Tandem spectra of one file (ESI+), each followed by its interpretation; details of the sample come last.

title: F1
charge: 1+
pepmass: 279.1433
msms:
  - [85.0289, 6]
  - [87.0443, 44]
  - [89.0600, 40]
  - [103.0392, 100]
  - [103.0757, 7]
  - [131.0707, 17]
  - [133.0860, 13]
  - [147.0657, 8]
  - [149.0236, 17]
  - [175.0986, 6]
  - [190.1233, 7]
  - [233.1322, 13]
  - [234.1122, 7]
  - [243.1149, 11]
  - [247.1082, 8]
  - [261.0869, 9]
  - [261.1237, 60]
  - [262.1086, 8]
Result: Fragments with one fitting formula: 147.0657 C6H11O4+, 131.0707 C6H11O3+, 103.0757 C5H11O2+, 103.0392 C4H7O3+, 89.0600 C4H9O2+, 87.0443 C4H7O2+, 85.0289 C4H5O2+. Possible markers: 89.0600 (polyethylene glycol unit). Retention 3.0 min.

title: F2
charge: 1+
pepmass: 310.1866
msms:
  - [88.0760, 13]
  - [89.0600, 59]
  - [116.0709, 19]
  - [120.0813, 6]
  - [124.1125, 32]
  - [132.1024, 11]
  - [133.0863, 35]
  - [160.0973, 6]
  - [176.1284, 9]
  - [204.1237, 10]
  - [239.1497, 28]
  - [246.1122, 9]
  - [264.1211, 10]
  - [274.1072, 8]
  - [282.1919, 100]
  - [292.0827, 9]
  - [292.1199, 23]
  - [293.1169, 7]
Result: Best ion formula, uncertain: C13H28NO7+. Confidence 0.70. Retention 3.0 min.
Peak assignments: 282.1919: C12H28NO6+ (CO lost) | 239.1497: C10H23O6+ (C3H5NO lost) | 204.1237: C9H18NO4+ (C4H10O3 lost) | 176.1284: C8H18NO3+ (C5H10O4 lost) | 160.0973: C7H14NO3+ (C6H14O4 lost) | 132.1024: C6H14NO2+ (C7H14O5 lost) | 124.1125: C8H14N+ (C5H14O7 lost) | 120.0813: C8H10N+ (C5H18O7 lost) | 116.0709: C5H10NO2+ (C8H18O5 lost) | 89.0600: C4H9O2+ | 88.0760: C4H10NO+
Ranked candidates for C13H27NO7 [M+H]+: O=CNCCOCCOCCOCCOCCOCCO (in silico): 0.11 | none of these: 0.89

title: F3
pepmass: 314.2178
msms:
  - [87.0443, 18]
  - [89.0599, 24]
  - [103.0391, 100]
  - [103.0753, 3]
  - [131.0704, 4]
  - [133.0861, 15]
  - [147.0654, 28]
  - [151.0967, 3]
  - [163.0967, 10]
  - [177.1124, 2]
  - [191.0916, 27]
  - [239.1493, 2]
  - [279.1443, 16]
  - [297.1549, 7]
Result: Best ion formula, uncertain: C13H32NO7+. Confidence 0.59. Retention 2.7 min.
Peak assignments: 163.0967: C7H15O4+ (C6H17NO3 lost) | 147.0654: C6H11O4+ (C7H21NO3 lost) | 131.0704: C6H11O3+ (C7H21NO4 lost) | 103.0391: C4H7O3+ | 89.0599: C4H9O2+ | 87.0443: C4H7O2+

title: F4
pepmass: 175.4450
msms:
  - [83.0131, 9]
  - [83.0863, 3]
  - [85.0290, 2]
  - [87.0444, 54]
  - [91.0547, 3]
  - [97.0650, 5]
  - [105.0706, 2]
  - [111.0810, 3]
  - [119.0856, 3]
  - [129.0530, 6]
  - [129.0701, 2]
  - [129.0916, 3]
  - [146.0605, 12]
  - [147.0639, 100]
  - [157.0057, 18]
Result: Not annotated. Retention 2.8 min.

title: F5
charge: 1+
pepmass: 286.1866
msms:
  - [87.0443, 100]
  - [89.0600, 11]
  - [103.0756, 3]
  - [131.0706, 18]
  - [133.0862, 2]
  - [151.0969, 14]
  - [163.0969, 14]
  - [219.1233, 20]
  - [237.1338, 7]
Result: Ion C11H28NO7+, likely [M+NH4]+ of C11H24O7; structure open. Confidence 0.87. Retention 2.7 min.
Peak assignments: 237.1338: C10H21O6+ (CH7NO lost) | 219.1233: C10H19O5+ (CH9NO2 lost) | 151.0969: C6H15O4+ (C5H13NO3 lost) | 131.0706: C6H11O3+ (C5H17NO4 lost) | 89.0600: C4H9O2+ (C7H19NO5 lost) | 87.0443: C4H7O2+ (C7H21NO5 lost)
Ranked candidates for C11H24O7 [M+NH4]+: COC(O)COCCOCCOCCOCCO: 0.23 | none of these: 0.77

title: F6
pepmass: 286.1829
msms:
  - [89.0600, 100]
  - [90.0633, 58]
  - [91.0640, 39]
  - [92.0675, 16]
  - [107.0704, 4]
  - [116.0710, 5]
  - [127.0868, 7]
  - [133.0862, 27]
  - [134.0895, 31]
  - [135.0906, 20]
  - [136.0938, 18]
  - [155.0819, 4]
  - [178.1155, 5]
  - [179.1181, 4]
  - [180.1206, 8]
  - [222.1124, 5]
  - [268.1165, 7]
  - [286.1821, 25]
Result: Fragments with one fitting formula: 116.0710 C5H10NO2+, 89.0600 C4H9O2+. Possible markers: 89.0600 (polyethylene glycol unit). Retention 2.9 min.

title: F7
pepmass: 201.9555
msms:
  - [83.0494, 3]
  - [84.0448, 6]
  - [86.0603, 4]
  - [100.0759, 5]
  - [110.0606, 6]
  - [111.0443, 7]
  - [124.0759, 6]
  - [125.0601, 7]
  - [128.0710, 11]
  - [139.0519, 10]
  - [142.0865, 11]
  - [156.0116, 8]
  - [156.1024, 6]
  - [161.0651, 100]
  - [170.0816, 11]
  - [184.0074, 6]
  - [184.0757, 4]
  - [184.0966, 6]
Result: No confident match or formula. Retention 2.9 min.

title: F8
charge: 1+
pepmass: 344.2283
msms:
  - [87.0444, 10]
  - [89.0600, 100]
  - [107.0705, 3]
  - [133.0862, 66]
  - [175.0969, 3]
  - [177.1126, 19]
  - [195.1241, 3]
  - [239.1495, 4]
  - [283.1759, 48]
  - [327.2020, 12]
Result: Tentatively heptaethylene glycol, OCCOCCOCCOCCOCCOCCOCCO (C14H30O8, [M+NH4]+). Likely class: Organooxygen compounds. Confidence 0.55. Retention 2.9 min.
Peak assignments: 327.2020: C14H31O8+ (NH3 lost) | 283.1759: C12H27O7+ (C2H7NO lost) | 177.1126: C8H17O4+ (C6H17NO4 lost) | 89.0600: C4H9O2+ | 87.0444: C4H7O2+
Ranked candidates for C14H30O8 [M+NH4]+: heptaethylene glycol, OCCOCCOCCOCCOCCOCCOCCO: 0.55 | none of these: 0.45

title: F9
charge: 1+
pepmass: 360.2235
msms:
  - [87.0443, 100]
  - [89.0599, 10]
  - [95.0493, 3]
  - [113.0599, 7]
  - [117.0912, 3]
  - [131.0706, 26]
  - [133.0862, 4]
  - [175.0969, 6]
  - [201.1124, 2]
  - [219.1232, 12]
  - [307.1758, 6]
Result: Best ion formula, uncertain: C14H34NO9+. Another ion of the same compound would help confirm this. Confidence 0.90. Retention 3.0 min.
Peak assignments: 307.1758: C14H27O7+ (2 H2O + NH3 lost) | 175.0969: C8H15O4+ (C6H19NO5 lost) | 131.0706: C6H11O3+ | 113.0599: C6H9O2+ | 89.0599: C4H9O2+ | 87.0443: C4H7O2+

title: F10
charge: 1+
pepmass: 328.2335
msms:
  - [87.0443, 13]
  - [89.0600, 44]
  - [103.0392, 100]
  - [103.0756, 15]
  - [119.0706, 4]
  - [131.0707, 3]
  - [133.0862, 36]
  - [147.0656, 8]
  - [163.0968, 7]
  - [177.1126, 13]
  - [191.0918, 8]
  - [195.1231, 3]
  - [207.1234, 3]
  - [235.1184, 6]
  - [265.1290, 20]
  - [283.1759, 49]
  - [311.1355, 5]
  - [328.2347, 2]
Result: Ion C14H34NO7+, likely [M+NH4]+ of C14H30O7; structure open. Confidence 0.90. Retention 3.0 min.
Peak assignments: 328.2347: C14H34NO7+ precursor | 283.1759: C12H27O7+ (C2H7N lost) | 177.1126: C8H17O4+ (C6H17NO3 lost) | 163.0968: C7H15O4+ (C7H19NO3 lost) | 147.0656: C6H11O4+ (C8H23NO3 lost) | 119.0706: C5H11O3+ | 103.0756: C5H11O2+ | 103.0392: C4H7O3+ | 89.0600: C4H9O2+ | 87.0443: C4H7O2+

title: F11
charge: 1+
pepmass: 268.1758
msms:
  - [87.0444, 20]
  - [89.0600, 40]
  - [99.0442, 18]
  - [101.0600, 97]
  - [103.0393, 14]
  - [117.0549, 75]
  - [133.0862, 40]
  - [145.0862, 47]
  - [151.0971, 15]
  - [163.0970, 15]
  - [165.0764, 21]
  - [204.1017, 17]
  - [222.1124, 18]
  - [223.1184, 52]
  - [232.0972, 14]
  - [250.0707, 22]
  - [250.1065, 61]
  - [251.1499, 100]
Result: [M+NH4]+ of C11H22O6; a weak lead is ethyl 3-[2-[2-(2-hydroxyethoxy)ethoxy]ethoxy]propanoate, CCOC(=O)CCOCCOCCOCCO or something close to it. Confidence 0.51. Retention 2.9 min.
Peak assignments: 251.1499: C11H23O6+ (NH3 lost) | 223.1184: C9H19O6+ (C2H7N lost) | 165.0764: C6H13O5+ (C5H13NO lost) | 163.0970: C7H15O4+ (C4H11NO2 lost) | 151.0971: C6H15O4+ (C5H11NO2 lost) | 145.0862: C7H13O3+ (C4H13NO3 lost) | 117.0549: C5H9O3+ (C6H17NO3 lost) | 103.0393: C4H7O3+ (C7H19NO3 lost) | 101.0600: C5H9O2+ (C6H17NO4 lost) | 99.0442: C5H7O2+ (C6H19NO4 lost) | 89.0600: C4H9O2+ (C7H17NO4 lost) | 87.0444: C4H7O2+ (C7H19NO4 lost)
Ranked candidates for C11H22O6 [M+NH4]+: ethyl 3-[2-[2-(2-hydroxyethoxy)ethoxy]ethoxy]propanoate, CCOC(=O)CCOCCOCCOCCO: 0.23 | none of these: 0.77

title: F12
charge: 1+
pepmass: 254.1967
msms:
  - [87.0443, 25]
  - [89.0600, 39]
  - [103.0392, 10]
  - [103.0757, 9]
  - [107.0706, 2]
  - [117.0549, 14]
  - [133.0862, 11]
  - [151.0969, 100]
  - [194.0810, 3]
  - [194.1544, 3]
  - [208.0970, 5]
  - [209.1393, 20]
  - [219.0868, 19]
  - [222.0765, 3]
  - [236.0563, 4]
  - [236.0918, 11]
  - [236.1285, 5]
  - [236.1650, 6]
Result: Ion C11H28NO5+, likely [M+NH4]+ of C11H24O5; structure open. Confidence 0.88. Retention 2.8 min.
Peak assignments: 209.1393: C9H21O5+ (C2H7N lost) | 151.0969: C6H15O4+ (C5H13NO lost) | 117.0549: C5H9O3+ (C6H19NO2 lost) | 103.0757: C5H11O2+ (C6H17NO3 lost) | 103.0392: C4H7O3+ (C7H21NO2 lost) | 89.0600: C4H9O2+ (C7H19NO3 lost) | 87.0443: C4H7O2+ (C7H21NO3 lost)

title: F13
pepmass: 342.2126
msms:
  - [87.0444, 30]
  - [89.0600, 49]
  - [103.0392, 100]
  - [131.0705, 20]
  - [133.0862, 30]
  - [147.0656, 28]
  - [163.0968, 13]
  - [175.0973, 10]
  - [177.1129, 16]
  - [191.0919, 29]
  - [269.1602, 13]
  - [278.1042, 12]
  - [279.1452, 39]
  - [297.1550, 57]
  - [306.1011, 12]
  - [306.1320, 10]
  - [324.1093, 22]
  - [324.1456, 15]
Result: [M+NH4]+ of C14H28O8; a weak lead is CCOC(=O)COCCOCCOCCOCCOCCO or something close to it. Confidence 0.50. Retention 2.9 min.
Peak assignments: 297.1550: C12H25O8+ (C2H7N lost) | 279.1452: C12H23O7+ (C2H9NO lost) | 269.1602: C11H25O7+ (C3H7NO lost) | 177.1129: C8H17O4+ (C6H15NO4 lost) | 175.0973: C8H15O4+ (C6H17NO4 lost) | 163.0968: C7H15O4+ (C7H17NO4 lost) | 147.0656: C6H11O4+ (C8H21NO4 lost) | 131.0705: C6H11O3+ | 103.0392: C4H7O3+ | 89.0600: C4H9O2+ | 87.0444: C4H7O2+
Ranked candidates for C14H28O8 [M+NH4]+: CCOC(=O)COCCOCCOCCOCCOCCO: 0.42 | none of these: 0.58

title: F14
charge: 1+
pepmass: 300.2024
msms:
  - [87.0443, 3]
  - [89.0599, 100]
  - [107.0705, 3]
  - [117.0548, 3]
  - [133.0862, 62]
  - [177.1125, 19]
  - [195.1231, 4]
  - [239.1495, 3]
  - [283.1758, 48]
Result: [M+NH4]+ of C12H26O7, probably Hexaethylene glycol, OCCOCCOCCOCCOCCOCCO. Confidence 0.77. Retention 3.1 min.
Peak assignments: 283.1758: C12H27O7+ (NH3 lost) | 89.0599: C4H9O2+ from *CCOCCO
Ranked candidates for C12H26O7 [M+NH4]+: Hexaethylene glycol, OCCOCCOCCOCCOCCOCCO: 0.77 | none of these: 0.23

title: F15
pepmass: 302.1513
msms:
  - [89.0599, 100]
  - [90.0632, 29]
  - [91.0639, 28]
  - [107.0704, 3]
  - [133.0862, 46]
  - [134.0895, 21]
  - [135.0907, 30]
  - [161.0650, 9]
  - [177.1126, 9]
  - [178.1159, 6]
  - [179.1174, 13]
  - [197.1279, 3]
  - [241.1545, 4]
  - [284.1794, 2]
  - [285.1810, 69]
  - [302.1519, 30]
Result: Fragments with one fitting formula: 89.0599 C4H9O2+. Possible markers: 89.0599 (polyethylene glycol unit). Retention 2.9 min.

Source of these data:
Source given for the study: environmental samples
Acquired on: Q Exactive
Material: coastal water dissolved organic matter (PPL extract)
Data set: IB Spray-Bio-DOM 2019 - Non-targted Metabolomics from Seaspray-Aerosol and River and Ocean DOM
